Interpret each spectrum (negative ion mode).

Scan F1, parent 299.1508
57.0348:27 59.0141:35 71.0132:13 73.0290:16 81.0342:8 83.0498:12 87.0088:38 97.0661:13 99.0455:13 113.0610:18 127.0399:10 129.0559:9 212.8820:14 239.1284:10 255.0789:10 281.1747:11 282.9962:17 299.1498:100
Best ion formula, uncertain: C15H23O6-. Another ion of the same compound would help confirm this. (p = 0.85) The spectrum may be mixed. Eluted at 1.7 min. Collision energy 28.
Peaks:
- 57.0348 = C3H5O-
- 59.0141 = C2H3O2-
- 71.0132 = C3H3O2-
- 73.0290 = C3H5O2-
- 81.0342 = C5H5O-
- 83.0498 = C5H7O-
- 87.0088 = C3H3O3-
- 97.0661 = C6H9O-
- 99.0455 = C5H7O2-
- 113.0610 = C6H9O2-
- 127.0399 = C6H7O3-
- 129.0559 = C6H9O3-
- 239.1284 = C13H19O4- (loss of C2H4O2)
- 299.1498 = precursor

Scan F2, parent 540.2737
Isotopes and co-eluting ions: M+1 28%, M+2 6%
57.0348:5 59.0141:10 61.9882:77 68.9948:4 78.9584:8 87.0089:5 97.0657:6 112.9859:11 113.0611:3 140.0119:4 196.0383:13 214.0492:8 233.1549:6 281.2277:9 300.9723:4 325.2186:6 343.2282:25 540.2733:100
Best ion formula, uncertain: C27H43NO8P-. This spectrum alone may not be enough to confirm it. (p = 0.62). Eluted at 2.0 min. Collision energy 28.
Peaks:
- 57.0348 = C3H5O-
- 59.0141 = C2H3O2-
- 78.9584 = O3P-
- 87.0089 = C3H3O3-
- 97.0657 = C6H9O-
- 113.0611 = C6H9O2-
- 140.0119 = C2H7NO4P-
- 196.0383 = C5H11NO5P-
- 214.0492 = C5H13NO6P-
- 233.1549 = C15H21O2-
- 281.2277 = C21H29-
- 325.2186 = C22H29O2-
- 343.2282 = C22H31O3-
- 540.2733 = precursor

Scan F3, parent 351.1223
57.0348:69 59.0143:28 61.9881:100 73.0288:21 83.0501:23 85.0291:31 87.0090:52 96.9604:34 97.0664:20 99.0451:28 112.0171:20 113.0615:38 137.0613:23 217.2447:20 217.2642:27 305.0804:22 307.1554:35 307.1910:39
Fragments with one fitting formula: 137.0613 C8H9O2-, 113.0615 C6H9O2-, 99.0451 C5H7O2-, 97.0664 C6H9O-, 87.0090 C3H3O3-, 85.0291 C4H5O2-, 83.0501 C5H7O-, 59.0143 C2H3O2-, 57.0348 C3H5O-. The spectrum may be mixed. Eluted at 1.6 min. Collision energy 28.

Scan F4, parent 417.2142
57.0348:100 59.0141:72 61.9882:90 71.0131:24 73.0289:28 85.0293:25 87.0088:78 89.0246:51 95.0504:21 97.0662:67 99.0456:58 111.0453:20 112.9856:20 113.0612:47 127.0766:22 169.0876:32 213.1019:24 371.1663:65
Best ion formula, uncertain: C20H33O9-. This scan alone may not settle the call. (p = 0.86) The spectrum may be mixed. Eluted at 1.7 min. Collision energy 28.
Peaks:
- 57.0348 = C3H5O-
- 59.0141 = C2H3O2-
- 71.0131 = C3H3O2-
- 73.0289 = C3H5O2-
- 85.0293 = C4H5O2-
- 87.0088 = C3H3O3-
- 89.0246 = C3H5O3-
- 95.0504 = C6H7O-
- 97.0662 = C6H9O-
- 99.0456 = C5H7O2-
- 111.0453 = C6H7O2-
- 113.0612 = C6H9O2-
- 127.0766 = C7H11O2-
- 169.0876 = C9H13O3-

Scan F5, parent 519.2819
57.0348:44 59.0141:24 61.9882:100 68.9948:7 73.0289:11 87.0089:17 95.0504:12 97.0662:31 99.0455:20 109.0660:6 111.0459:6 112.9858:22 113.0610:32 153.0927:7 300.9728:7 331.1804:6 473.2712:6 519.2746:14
Fragments with one fitting formula: 153.0927 C9H13O2-, 113.0610 C6H9O2-, 111.0459 C6H7O2-, 109.0660 C7H9O-, 99.0455 C5H7O2-, 97.0662 C6H9O-, 95.0504 C6H7O-, 87.0089 C3H3O3-, 59.0141 C2H3O2-, 57.0348 C3H5O-. The spectrum may be mixed. Eluted at 1.9 min. Collision energy 28.

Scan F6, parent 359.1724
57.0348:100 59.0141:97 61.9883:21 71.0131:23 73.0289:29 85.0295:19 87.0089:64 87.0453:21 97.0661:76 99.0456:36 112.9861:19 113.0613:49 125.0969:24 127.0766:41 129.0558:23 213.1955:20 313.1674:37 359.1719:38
The ion is C17H27O8-. This scan alone may not settle the call. (p = 0.96) The spectrum may be mixed. Eluted at 1.7 min. Collision energy 28.
Peaks:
- 57.0348 = C3H5O-
- 59.0141 = C2H3O2-
- 71.0131 = C3H3O2-
- 73.0289 = C3H5O2-
- 85.0295 = C4H5O2-
- 87.0089 = C3H3O3-
- 87.0453 = C4H7O2-
- 97.0661 = C6H9O-
- 99.0456 = C5H7O2-
- 113.0613 = C6H9O2-
- 125.0969 = C8H13O-
- 127.0766 = C7H11O2-
- 129.0558 = C6H9O3-
- 313.1674 = C16H25O6- (loss of CH2O2)
- 359.1719 = precursor

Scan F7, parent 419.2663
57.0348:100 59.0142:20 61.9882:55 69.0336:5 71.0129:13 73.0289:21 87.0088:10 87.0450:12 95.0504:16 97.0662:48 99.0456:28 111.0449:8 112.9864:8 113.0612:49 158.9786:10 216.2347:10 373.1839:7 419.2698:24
Fragments with one fitting formula: 113.0612 C6H9O2-, 99.0456 C5H7O2-, 97.0662 C6H9O-, 95.0504 C6H7O-, 87.0450 C4H7O2-, 87.0088 C3H3O3-, 59.0142 C2H3O2-, 57.0348 C3H5O-. Tentative formulas, best first: C22H35N4O4- (83% of fragment height). The spectrum may be mixed. Eluted at 1.9 min. Collision energy 28.

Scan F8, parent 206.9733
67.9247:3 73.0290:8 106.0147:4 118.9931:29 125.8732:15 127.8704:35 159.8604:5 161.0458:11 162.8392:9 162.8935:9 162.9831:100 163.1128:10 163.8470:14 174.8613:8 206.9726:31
Likely inorganic or metal-containing ion. (p = 0.80) The spectrum may be mixed. Eluted at 2.4 min. Collision energy 28.

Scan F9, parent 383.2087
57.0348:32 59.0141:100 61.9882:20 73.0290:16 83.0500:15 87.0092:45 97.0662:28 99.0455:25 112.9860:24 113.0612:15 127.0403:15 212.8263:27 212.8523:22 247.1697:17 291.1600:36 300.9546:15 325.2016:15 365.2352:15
Best ion formula, uncertain: C20H31O7-. (p = 0.81) The spectrum may be mixed. Eluted at 1.8 min. Collision energy 28.
Peaks:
- 57.0348 = C3H5O-
- 59.0141 = C2H3O2-
- 73.0290 = C3H5O2-
- 83.0500 = C5H7O-
- 87.0092 = C3H3O3-
- 97.0662 = C6H9O-
- 99.0455 = C5H7O2-
- 113.0612 = C6H9O2-
- 127.0403 = C6H7O3-
- 291.1600 = C17H23O4- (loss of C3H8O3)
- 325.2016 = C18H29O5- (loss of C2H2O2)

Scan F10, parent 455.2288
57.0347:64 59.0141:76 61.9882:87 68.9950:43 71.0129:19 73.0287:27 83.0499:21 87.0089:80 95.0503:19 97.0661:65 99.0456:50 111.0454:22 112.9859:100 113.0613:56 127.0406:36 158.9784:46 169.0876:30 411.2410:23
Best ion formula, uncertain: C23H35O9-. Another ion of the same compound would help confirm this. (p = 0.81) The spectrum may be mixed. Eluted at 1.7 min. Collision energy 28.
Peaks:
- 57.0347 = C3H5O-
- 59.0141 = C2H3O2-
- 73.0287 = C3H5O2-
- 83.0499 = C5H7O-
- 87.0089 = C3H3O3-
- 95.0503 = C6H7O-
- 97.0661 = C6H9O-
- 99.0456 = C5H7O2-
- 111.0454 = C6H7O2-
- 113.0613 = C6H9O2-
- 127.0406 = C6H7O3-
- 158.9784 = CH3O9-
- 169.0876 = C9H13O3-
- 411.2410 = C22H35O7- (loss of CO2)

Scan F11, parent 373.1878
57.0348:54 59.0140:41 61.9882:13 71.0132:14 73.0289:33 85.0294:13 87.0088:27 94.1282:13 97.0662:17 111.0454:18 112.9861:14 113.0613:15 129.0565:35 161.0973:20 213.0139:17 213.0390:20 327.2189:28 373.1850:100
Tentative formulas, best first: C18H29O8- (62% of fragment height); C19H25N4O4- (76% of fragment height). Assuming C18H29O8-: fragment formulas: 161.0973 C11H13O-, 129.0565 C6H9O3-, 113.0613 C6H9O2-, 111.0454 C6H7O2-, 97.0662 C6H9O-, 87.0088 C3H3O3-, 85.0294 C4H5O2-, 73.0289 C3H5O2-, 71.0132 C3H3O2-, 59.0140 C2H3O2-, 57.0348 C3H5O-. The spectrum may be mixed. Eluted at 1.9 min. Collision energy 28.

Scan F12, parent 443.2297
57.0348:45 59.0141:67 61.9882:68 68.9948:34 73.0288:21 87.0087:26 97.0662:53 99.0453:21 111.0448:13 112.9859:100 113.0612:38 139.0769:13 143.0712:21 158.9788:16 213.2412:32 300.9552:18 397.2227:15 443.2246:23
Best ion formula, uncertain: C22H35O9-. (p = 0.78) The spectrum may be mixed. Eluted at 1.9 min. Collision energy 28.
Peaks:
- 57.0348 = C3H5O-
- 59.0141 = C2H3O2-
- 73.0288 = C3H5O2-
- 87.0087 = C3H3O3-
- 97.0662 = C6H9O-
- 99.0453 = C5H7O2-
- 111.0448 = C6H7O2-
- 113.0612 = C6H9O2-
- 139.0769 = C8H11O2-
- 143.0712 = C7H11O3-
- 158.9788 = CH3O9-
- 397.2227 = C21H33O7- (loss of CH2O2)
- 443.2246 = precursor

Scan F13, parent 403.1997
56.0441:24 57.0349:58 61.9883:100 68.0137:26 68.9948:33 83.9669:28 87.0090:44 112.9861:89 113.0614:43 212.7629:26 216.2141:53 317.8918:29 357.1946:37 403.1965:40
Neutral losses: CH2O2 to 357.1946. Fragments with one fitting formula: 113.0614 C6H9O2-, 87.0090 C3H3O3-, 68.0137 C3H2NO-, 57.0349 C3H5O-. The spectrum may be mixed. Eluted at 2.2 min. Collision energy 28.

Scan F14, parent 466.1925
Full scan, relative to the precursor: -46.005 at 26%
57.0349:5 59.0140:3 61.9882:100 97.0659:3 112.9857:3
No confident match or formula. Eluted at 1.7 min. Collision energy 28.

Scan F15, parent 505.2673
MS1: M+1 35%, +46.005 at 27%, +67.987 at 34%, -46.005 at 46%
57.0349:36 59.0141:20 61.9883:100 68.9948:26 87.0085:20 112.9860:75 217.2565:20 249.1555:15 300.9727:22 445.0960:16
Fragments with one fitting formula: 87.0085 C3H3O3-, 59.0141 C2H3O2-, 57.0349 C3H5O-. Eluted at 2.3 min. Collision energy 28.

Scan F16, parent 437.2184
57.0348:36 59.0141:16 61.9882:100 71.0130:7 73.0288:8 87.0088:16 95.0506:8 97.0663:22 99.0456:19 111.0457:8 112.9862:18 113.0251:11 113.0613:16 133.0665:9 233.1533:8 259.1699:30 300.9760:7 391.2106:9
The ion is C23H33O8-. (p = 0.99) The spectrum may be mixed. Eluted at 1.8 min. Collision energy 28.
Peaks:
- 57.0348 = C3H5O-
- 59.0141 = C2H3O2-
- 71.0130 = C3H3O2-
- 73.0288 = C3H5O2-
- 87.0088 = C3H3O3-
- 95.0506 = C6H7O-
- 97.0663 = C6H9O-
- 99.0456 = C5H7O2-
- 111.0457 = C6H7O2-
- 113.0251 = C5H5O3-
- 113.0613 = C6H9O2-
- 133.0665 = C9H9O-
- 259.1699 = C17H23O2-

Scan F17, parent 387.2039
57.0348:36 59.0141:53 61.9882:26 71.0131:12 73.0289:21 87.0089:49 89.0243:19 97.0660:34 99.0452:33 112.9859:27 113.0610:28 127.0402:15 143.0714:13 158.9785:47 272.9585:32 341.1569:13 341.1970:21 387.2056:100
Fragments with one fitting formula: 143.0714 C7H11O3-, 127.0402 C6H7O3-, 113.0610 C6H9O2-, 99.0452 C5H7O2-, 97.0660 C6H9O-, 89.0243 C3H5O3-, 87.0089 C3H3O3-, 59.0141 C2H3O2-, 57.0348 C3H5O-. Commonly read as 89.0243 (lactate), though other structures fit. The spectrum may be mixed. Eluted at 1.8 min. Collision energy 28.

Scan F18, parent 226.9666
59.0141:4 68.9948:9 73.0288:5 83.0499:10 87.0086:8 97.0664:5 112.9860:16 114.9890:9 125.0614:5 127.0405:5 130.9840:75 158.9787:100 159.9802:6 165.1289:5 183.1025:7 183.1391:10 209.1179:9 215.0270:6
No confident match or formula. The spectrum may be mixed. Eluted at 2.4 min. Collision energy 28.

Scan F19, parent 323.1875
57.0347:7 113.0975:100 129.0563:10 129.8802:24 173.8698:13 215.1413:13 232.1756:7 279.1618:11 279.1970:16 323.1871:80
Best ion formula, uncertain: C18H27O5-. Another ion of the same compound would help confirm this. (p = 0.54) The spectrum may be mixed. Eluted at 2.1 min. Collision energy 28.
Peaks:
- 57.0347 = C3H5O-
- 113.0975 = C7H13O-
- 129.0563 = C6H9O3-
- 279.1970 = C17H27O3- (loss of CO2)
- 323.1871 = precursor

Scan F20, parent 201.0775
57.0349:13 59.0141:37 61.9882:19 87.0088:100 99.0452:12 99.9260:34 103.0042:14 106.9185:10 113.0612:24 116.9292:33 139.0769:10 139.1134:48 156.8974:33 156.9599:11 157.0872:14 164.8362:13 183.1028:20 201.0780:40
Best ion formula, uncertain: C9H13O5-. This spectrum alone may not be enough to confirm it. (p = 0.65) The spectrum may be mixed. Eluted at 2.2 min. Collision energy 28.
Peaks:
- 57.0349 = C3H5O-
- 59.0141 = C2H3O2-
- 87.0088 = C3H3O3-
- 99.0452 = C5H7O2-
- 103.0042 = C3H3O4- (loss of C6H10O)
- 113.0612 = C6H9O2- (loss of C3H4O3)
- 139.0769 = C8H11O2- (loss of CH2O3)
- 157.0872 = C8H13O3- (loss of CO2)
- 201.0780 = precursor

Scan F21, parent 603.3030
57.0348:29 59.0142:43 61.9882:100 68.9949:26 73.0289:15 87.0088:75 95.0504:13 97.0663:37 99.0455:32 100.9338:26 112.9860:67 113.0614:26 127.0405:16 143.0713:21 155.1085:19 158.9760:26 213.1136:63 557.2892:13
Fragments with one fitting formula: 155.1085 C9H15O2-, 143.0713 C7H11O3-, 127.0405 C6H7O3-, 113.0614 C6H9O2-, 99.0455 C5H7O2-, 97.0663 C6H9O-, 95.0504 C6H7O-, 87.0088 C3H3O3-, 59.0142 C2H3O2-, 57.0348 C3H5O-. The spectrum may be mixed. Eluted at 1.6 min. Collision energy 28.

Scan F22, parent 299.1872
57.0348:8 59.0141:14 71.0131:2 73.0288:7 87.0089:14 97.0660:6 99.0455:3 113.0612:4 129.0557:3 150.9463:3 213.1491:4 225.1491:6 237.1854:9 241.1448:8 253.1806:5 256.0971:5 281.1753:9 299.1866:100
Best ion formula, uncertain: C16H27O5-. (p = 0.84) The spectrum may be mixed. Eluted at 1.8 min. Collision energy 28.
Peaks:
- 57.0348 = C3H5O-
- 59.0141 = C2H3O2-
- 71.0131 = C3H3O2-
- 73.0288 = C3H5O2-
- 87.0089 = C3H3O3-
- 97.0660 = C6H9O-
- 99.0455 = C5H7O2-
- 113.0612 = C6H9O2-
- 129.0557 = C6H9O3-
- 213.1491 = C12H21O3- (loss of C4H6O2)
- 225.1491 = C13H21O3- (loss of C3H6O2)
- 237.1854 = C15H25O2- (loss of CH2O3)
- 241.1448 = C13H21O4- (loss of C3H6O)
- 253.1806 = C15H25O3- (loss of CH2O2)
- 281.1753 = C16H25O4- (loss of H2O)
- 299.1866 = precursor

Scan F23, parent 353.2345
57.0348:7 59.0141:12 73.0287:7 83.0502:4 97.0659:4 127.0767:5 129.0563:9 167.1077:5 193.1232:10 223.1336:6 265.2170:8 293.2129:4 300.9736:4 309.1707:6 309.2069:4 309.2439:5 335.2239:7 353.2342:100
Best ion formula, uncertain: C20H33O5-. (p = 0.86) The spectrum may be mixed. Eluted at 2.0 min. Collision energy 28.
Peaks:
- 57.0348 = C3H5O-
- 59.0141 = C2H3O2-
- 73.0287 = C3H5O2-
- 83.0502 = C5H7O-
- 97.0659 = C6H9O-
- 127.0767 = C7H11O2-
- 129.0563 = C6H9O3-
- 167.1077 = C10H15O2-
- 193.1232 = C12H17O2-
- 223.1336 = C13H19O3-
- 265.2170 = C17H29O2- (loss of C3H4O3)
- 293.2129 = C18H29O3- (loss of C2H4O2)
- 309.1707 = C17H25O5- (loss of C3H8)
- 309.2069 = C18H29O4- (loss of C2H4O)
- 309.2439 = C19H33O3- (loss of CO2)
- 335.2239 = C20H31O4- (loss of H2O)
- 353.2342 = precursor

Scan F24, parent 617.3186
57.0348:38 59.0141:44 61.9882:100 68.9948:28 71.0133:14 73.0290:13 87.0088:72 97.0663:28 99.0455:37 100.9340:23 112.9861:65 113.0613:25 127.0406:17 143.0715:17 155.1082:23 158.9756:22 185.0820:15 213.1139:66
Fragments with one fitting formula: 155.1082 C9H15O2-, 143.0715 C7H11O3-, 127.0406 C6H7O3-, 113.0613 C6H9O2-, 99.0455 C5H7O2-, 97.0663 C6H9O-, 87.0088 C3H3O3-, 73.0290 C3H5O2-, 71.0133 C3H3O2-, 59.0141 C2H3O2-, 57.0348 C3H5O-. The spectrum may be mixed. Eluted at 1.6 min. Collision energy 28.

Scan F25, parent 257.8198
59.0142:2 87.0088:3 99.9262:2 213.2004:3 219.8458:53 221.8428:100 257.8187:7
Likely inorganic or metal-containing ion. (p = 0.80). Eluted at 2.3 min. Collision energy 28.

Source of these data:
Organism: Mus musculus
Instrument: Thermo Q Exactive HF hybrid Orbitrap
Material: liver
Medium: standard chow diet
Study: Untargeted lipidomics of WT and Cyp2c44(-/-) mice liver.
